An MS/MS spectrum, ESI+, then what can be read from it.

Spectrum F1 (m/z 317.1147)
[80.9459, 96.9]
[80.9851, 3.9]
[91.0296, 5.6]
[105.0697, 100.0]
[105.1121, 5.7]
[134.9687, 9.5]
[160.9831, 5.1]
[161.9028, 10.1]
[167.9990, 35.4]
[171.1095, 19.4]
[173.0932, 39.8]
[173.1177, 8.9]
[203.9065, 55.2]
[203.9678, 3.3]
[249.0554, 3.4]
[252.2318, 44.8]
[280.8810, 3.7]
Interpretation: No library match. Formula: undetermined. Low-mass fragments fit 173.1177 C9H17O3+, 105.0697 C8H9+. Elutes at 1170 s.

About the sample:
Species: Homo sapiens
Acquired on: 6540 Q-TOF LC/MS
Treatment: IL-12/IL-18 plus anti-CD3/CD28
Time: 16 h
Material: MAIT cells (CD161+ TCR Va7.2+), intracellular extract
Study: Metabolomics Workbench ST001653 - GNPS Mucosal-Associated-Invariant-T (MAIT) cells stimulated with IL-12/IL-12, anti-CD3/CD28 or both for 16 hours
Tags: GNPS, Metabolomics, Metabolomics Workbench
